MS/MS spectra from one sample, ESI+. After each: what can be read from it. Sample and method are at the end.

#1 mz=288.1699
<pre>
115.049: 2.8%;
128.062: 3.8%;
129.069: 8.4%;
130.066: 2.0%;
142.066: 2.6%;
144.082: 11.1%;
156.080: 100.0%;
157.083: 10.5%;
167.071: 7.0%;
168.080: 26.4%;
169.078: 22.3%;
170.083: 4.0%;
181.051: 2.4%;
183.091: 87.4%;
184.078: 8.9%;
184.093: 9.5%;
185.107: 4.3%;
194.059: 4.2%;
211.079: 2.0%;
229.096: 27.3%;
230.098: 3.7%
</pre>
Best ion formula, uncertain: C16H22N3O2+. (p = 0.62). Elutes at 1.9 min.
Fragment ions: 129.069: C10H9+ (C6H13N3O2 lost); 156.080: C11H10N+ (C5H12N2O2 lost); 168.080: C12H10N+ (C4H12N2O2 lost); 183.091: C12H11N2+ (C4H11NO2 lost); 185.107: C12H13N2+ (C4H9NO2 lost); 229.096: C13H13N2O2+ (C3H9N lost)

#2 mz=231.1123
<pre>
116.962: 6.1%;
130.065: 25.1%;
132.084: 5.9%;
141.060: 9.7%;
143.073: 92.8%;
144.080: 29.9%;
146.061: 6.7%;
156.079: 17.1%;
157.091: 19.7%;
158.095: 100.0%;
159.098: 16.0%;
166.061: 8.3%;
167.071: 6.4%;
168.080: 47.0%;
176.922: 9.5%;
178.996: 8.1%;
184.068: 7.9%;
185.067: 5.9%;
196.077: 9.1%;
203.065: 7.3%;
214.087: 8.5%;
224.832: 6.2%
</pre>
Ion formula C13H15N2O2+; adduct and structure open. Class: Harmala alkaloids. This scan alone may not settle the call. (p = 0.93). Elutes at 2.2 min.
Fragment ions: 130.065: C9H8N+ (C4H7NO2 lost); 143.073: C10H9N+•; 144.080: C10H10N+ (C3H5NO2 lost); 156.079: C11H10N+ (C2H5NO2 lost); 168.080: C12H10N+ (CH5NO2 lost)

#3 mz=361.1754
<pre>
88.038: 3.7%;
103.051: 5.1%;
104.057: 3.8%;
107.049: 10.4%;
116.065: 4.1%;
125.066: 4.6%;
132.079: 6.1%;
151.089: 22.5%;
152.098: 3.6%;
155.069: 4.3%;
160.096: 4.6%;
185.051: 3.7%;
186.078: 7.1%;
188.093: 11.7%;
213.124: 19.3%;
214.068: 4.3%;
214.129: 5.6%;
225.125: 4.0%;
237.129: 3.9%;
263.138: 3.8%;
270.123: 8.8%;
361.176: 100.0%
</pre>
Small ions: 107.049 C7H7O+, 88.038 C3H6NO2+. Elutes at 2.3 min.

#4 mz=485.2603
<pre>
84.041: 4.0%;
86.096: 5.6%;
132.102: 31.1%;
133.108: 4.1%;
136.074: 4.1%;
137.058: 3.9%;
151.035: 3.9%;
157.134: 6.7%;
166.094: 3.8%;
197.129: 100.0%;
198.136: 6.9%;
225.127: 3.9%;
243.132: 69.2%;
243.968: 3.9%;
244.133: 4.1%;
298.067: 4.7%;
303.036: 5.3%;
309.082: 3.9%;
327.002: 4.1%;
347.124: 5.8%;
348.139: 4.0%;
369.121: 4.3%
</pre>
Best ion formula, uncertain: C22H37N4O8+. This scan alone may not settle the call. Elutes at 2.4 min.

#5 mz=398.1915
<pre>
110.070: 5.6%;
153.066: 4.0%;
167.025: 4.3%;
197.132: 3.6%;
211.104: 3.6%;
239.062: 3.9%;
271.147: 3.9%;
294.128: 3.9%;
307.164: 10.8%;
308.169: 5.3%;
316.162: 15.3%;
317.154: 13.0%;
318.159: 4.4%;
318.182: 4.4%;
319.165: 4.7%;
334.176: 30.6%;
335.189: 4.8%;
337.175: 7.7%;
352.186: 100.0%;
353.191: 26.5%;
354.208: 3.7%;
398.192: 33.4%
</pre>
Losses from the precursor: CH2O2 to 352.186, CH2O2 + H2O to 334.176. Tentative formulas, best first: C18H28N3O7+ 0.68. If right, neutral C18H27N3O7, [M+H]+. If C18H28N3O7+: assigned ions: 352.186 C17H26N3O5+, 337.175 C17H25N2O5+, 334.176 C17H24N3O4+, 319.165 C17H23N2O4+, 318.182 C17H24N3O3+, 307.164 C16H23N2O4+. Elutes at 2.4 min.

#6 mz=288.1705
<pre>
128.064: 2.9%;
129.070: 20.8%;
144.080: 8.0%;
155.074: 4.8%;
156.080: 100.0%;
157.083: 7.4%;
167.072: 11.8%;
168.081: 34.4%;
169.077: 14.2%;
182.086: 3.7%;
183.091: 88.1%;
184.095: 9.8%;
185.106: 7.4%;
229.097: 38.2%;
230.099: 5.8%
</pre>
Best ion formula, uncertain: C16H22N3O2+. (p = 0.62). Elutes at 2.6 min.
Fragment ions: 129.070: C10H9+ (C6H13N3O2 lost); 144.080: C10H10N+ (C6H12N2O2 lost); 156.080: C11H10N+ (C5H12N2O2 lost); 167.072: C12H9N+•; 168.081: C12H10N+ (C4H12N2O2 lost); 183.091: C12H11N2+ (C4H11NO2 lost); 185.106: C12H13N2+ (C4H9NO2 lost); 229.097: C13H13N2O2+ (C3H9N lost)

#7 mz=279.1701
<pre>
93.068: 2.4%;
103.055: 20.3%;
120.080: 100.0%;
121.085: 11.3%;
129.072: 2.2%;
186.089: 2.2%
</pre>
Likely formula C15H22N2O3 ([M+H]+, ion C15H23N2O3+). Class: Carboxylic acids and derivatives. This scan alone may not settle the call. (p = 0.89). Elutes at 2.6 min.
Fragment ions: 103.055: C8H7+ (C7H16N2O3 lost); 120.080: C8H10N+ (C7H13NO3 lost)

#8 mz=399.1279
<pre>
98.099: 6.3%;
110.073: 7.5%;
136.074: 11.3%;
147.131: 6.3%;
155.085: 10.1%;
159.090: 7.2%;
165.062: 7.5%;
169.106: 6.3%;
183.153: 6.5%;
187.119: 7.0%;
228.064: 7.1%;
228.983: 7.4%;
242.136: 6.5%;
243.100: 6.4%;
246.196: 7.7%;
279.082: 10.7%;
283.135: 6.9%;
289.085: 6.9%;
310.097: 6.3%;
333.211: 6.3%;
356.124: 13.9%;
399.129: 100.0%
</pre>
Best ion formula, uncertain: C17H20N4NaO6+. This scan alone may not settle the call. (p = 0.72). Elutes at 2.8 min.
Fragment ions: 136.074: C6H8N4+•; 155.085: C12H11+; 169.106: C5H14N4NaO+; 228.064: C11H8N4O2+•; 243.100: C15H15O3+ (C2H5N4NaO3 lost); 279.082: C10H14N3NaO5+•; 399.129: C17H20N4NaO6+ (precursor)

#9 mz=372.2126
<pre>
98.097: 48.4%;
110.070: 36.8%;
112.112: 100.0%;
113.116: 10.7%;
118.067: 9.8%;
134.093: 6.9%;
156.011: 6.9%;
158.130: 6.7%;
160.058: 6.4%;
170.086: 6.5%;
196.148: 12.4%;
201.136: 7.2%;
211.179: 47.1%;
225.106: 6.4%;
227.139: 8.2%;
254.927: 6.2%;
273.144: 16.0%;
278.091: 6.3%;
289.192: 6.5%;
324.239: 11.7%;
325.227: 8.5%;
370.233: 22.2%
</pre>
Small ions: 112.112 C7H14N+, 110.070 C5H8N3+, 98.097 C6H12N+. Possible markers: 110.070 (histidine immonium). Tentative formulas, best first: C17H30N3O6+ 0.17. Elutes at 2.8 min.

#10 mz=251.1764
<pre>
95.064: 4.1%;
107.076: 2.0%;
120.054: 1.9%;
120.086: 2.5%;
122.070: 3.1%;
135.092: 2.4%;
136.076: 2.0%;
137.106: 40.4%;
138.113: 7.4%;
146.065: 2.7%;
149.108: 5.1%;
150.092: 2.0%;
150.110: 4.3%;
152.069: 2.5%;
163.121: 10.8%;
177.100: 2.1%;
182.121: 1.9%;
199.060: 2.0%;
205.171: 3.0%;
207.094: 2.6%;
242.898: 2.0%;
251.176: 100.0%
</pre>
Best ion formula, uncertain: C14H23N2O2+. This scan alone may not settle the call. (p = 0.86). Elutes at 2.9 min.
Fragment ions: 135.092: C8H11N2+ (C6H12O2 lost); 136.076: C8H10NO+ (C6H13NO lost); 137.106: C8H13N2+ (C6H10O2 lost); 149.108: C9H13N2+ (C5H10O2 lost); 150.092: C9H12NO+ (C5H11NO lost); 251.176: C14H23N2O2+ (precursor)

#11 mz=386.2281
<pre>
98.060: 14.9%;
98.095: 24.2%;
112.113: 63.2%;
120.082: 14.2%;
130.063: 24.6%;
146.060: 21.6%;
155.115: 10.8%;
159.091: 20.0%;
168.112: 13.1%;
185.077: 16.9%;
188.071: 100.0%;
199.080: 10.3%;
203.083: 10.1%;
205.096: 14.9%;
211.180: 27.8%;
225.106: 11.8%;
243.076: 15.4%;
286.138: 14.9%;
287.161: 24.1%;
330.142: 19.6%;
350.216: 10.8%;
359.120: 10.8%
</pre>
Best ion formula, uncertain: C18H32N3O6+. This scan alone may not settle the call. (p = 0.70). Elutes at 2.9 min.
Fragment ions: 98.060: C5H8NO+; 98.095: C6H12N+; 146.060: C9H8NO+; 159.091: C10H11N2+; 185.077: C4H13N2O6+; 188.071: C11H10NO2+ (C7H22N2O4 lost); 205.096: C11H13N2O2+ (C7H19NO4 lost); 211.180: C12H23N2O+ (C6H9NO5 lost); 287.161: C13H23N2O5+ (C5H9NO lost)

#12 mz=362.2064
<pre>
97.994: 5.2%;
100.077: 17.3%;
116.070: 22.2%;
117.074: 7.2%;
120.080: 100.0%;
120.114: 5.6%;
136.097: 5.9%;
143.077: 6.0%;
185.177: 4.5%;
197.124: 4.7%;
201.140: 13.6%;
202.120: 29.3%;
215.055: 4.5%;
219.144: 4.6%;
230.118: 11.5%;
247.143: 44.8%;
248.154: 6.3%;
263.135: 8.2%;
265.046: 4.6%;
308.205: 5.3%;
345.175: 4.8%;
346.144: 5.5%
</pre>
Likely formula C19H27N3O4 ([M+H]+, ion C19H28N3O4+). (p = 0.78). Elutes at 2.9 min.
Ranked candidates for C19H27N3O4 [M+H]+: Val-Phe-Pro, CC(C)C(N)C(=O)NC(Cc1ccccc1)C(=O)N1CCCC1C(=O)O (27%); Phe-Val-Pro, CC(C)C(NC(=O)C(N)Cc1ccccc1)C(=O)N1CCCC1C(=O)O (22%); CCCC(N)C(=O)NC(Cc1ccccc1)C(=O)N1CCCC1C(=O)O (in silico) (3%); something else (48%)
Fragment ions: 116.070: C5H10NO2+; 120.080: C8H10N+; 120.114: C4H14N3O+; 136.097: C5H14NO3+; 230.118: C14H16NO2+ (C5H12N2O2 lost); 247.143: C14H19N2O2+ (C5H9NO2 lost)

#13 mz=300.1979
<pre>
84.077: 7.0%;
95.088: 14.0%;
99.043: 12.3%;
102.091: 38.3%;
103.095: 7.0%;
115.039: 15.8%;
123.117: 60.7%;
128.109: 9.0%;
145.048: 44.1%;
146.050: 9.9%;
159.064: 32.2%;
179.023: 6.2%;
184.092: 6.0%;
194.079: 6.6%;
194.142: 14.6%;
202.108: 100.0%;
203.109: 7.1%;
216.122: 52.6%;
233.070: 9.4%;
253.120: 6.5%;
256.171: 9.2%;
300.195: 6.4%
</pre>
Reads as magnesium adduct ion (MgC12H31NO4Na+). (p = 0.56). Elutes at 3.0 min.

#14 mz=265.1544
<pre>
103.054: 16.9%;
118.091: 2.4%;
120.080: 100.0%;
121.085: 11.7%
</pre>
Likely formula C14H20N2O3 ([M+H]+, ion C14H21N2O3+). Class: Carboxylic acids and derivatives. This scan alone may not settle the call. (p = 0.92). Elutes at 3.2 min.
Fragment ions: 103.054: C8H7+ (C6H14N2O3 lost); 120.080: C8H10N+ (C6H11NO3 lost)

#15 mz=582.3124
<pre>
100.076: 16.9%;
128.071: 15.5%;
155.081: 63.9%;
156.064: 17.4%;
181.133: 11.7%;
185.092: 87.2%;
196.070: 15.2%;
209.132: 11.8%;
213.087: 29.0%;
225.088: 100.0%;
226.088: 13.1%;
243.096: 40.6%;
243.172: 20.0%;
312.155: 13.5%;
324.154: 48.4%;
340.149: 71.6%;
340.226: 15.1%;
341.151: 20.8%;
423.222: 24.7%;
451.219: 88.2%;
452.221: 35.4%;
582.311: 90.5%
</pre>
Likely formula C27H43N5O9 ([M+H]+, ion C27H44N5O9+). (p = 0.77). Elutes at 3.2 min.
Ranked candidates for C27H43N5O9 [M+H]+: CCC(C)C(NC(=O)C1CCCCN1C(=O)C1CCCN1C(=O)CC(NC(=O)C1CC(O)CCN1)C(=O)O)C(=O)O (in silico) (11%); something else (89%)
Fragment ions: 100.076: C5H10NO+; 128.071: C6H10NO2+; 155.081: C7H11N2O2+; 156.064: C5H8N4O2+•; 181.133: C10H17N2O+; 185.092: C8H13N2O3+; 209.132: C16H17+; 213.087: C9H13N2O4+; 225.088: C10H13N2O4+; 243.172: C15H21N3+•; 312.155: C14H22N3O5+; 324.154: C15H22N3O5+; 340.149: C15H22N3O6+; 340.226: C22H30NO2+; 423.222: C20H31N4O6+ (C7H13NO3 lost); 451.219: C21H31N4O7+ (C6H13NO2 lost); 582.311: C27H44N5O9+ (precursor)

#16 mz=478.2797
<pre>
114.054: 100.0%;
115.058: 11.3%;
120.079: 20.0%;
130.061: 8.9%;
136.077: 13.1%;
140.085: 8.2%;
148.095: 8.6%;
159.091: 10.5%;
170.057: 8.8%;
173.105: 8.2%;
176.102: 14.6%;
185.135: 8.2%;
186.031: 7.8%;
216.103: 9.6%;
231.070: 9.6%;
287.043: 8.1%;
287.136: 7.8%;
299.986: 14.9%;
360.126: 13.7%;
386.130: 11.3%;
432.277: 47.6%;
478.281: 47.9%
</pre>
Best ion formula, uncertain: C26H40NO7+. Elutes at 3.3 min.

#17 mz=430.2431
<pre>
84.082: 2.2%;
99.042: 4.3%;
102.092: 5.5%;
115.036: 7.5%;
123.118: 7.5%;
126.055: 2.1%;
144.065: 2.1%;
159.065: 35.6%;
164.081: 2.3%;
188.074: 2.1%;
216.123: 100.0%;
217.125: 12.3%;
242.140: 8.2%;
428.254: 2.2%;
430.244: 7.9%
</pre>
Best ion formula, uncertain: C21H36NO8+. This scan alone may not settle the call. (p = 0.77). Elutes at 3.4 min.
Fragment ions: 102.092: C5H12NO+; 159.065: C7H11O4+; 216.123: C10H18NO4+; 430.244: C21H36NO8+ (precursor)

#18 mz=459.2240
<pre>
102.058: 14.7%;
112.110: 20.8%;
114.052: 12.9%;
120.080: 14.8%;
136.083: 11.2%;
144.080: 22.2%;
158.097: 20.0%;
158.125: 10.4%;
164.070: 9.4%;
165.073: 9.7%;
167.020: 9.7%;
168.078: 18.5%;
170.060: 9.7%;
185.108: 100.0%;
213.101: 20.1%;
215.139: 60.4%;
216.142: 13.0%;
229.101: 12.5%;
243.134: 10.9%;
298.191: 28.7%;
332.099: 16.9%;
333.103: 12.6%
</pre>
Small ions: 144.080 C10H10N+, 120.080 C8H10N+. Elutes at 3.4 min.

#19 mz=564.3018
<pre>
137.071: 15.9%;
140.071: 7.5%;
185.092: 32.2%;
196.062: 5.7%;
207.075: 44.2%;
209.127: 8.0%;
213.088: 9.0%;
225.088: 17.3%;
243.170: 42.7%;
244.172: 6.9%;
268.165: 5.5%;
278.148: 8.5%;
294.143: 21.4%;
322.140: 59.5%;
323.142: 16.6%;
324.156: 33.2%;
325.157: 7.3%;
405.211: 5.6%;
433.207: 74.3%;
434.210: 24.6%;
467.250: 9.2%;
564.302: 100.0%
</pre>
Likely formula C27H41N5O8 ([M+H]+, ion C27H42N5O8+). (p = 0.87). Elutes at 3.5 min.
Ranked candidates for C27H41N5O8 [M+H]+: CCC(C)C1NC(=O)C2CCCCN2C(=O)C2CCCN2C(=O)CC(C(=O)O)NC(=O)C2CC(CCN2)OC1=O (47%); something else (53%)
Fragment ions: 137.071: C7H9N2O+; 140.071: C7H10NO2+; 185.092: C8H13N2O3+; 196.062: C10H6N5+; 213.088: C12H11N3O+•; 243.170: C12H23N2O3+; 268.165: C13H22N3O3+; 278.148: C14H20N3O3+; 324.156: C15H22N3O5+; 405.211: C20H29N4O5+ (C7H13NO3 lost); 433.207: C21H29N4O6+ (C6H13NO2 lost); 467.250: C22H35N4O7+ (C5H7NO lost); 564.302: C27H42N5O8+ (precursor)

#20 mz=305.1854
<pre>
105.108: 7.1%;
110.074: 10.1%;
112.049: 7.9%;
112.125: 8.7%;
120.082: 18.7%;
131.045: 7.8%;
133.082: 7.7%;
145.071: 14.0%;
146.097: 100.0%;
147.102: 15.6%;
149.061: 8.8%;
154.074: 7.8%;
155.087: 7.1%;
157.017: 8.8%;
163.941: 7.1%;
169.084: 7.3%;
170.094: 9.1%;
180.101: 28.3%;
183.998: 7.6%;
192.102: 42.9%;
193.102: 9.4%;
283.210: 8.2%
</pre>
Likely formula C17H24N2O3 ([M+H]+, ion C17H25N2O3+). Elutes at 3.5 min.

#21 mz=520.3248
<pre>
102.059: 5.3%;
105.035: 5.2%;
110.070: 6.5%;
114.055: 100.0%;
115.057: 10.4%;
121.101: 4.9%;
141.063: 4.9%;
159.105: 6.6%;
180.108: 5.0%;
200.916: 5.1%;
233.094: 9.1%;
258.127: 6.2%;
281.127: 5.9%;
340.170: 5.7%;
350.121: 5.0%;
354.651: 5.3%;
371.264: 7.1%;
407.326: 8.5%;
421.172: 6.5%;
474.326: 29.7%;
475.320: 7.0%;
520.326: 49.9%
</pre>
Small ions: 114.055 C5H8NO2+, 110.070 C5H8N3+. Elutes at 3.6 min.

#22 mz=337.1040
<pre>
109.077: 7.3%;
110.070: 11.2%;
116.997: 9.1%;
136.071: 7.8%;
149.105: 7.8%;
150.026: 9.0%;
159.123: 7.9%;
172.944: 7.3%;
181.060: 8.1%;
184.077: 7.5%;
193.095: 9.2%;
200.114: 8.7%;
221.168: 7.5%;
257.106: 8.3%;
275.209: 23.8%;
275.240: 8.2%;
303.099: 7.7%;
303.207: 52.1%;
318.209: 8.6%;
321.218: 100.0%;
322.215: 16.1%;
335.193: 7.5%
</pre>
No annotation. Elutes at 3.6 min.

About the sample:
Species: Mus musculus
Instrument: impact
Sample metadata: method: C18 RP-UHPLC, Bruker Maxis Impact, positive ESI; health: healthy; extract: methanol-water (1:1); material: caecum tissue
Project: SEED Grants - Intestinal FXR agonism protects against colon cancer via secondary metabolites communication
Keywords: SEED Grants, Mouse, GNPS, Metabolomics
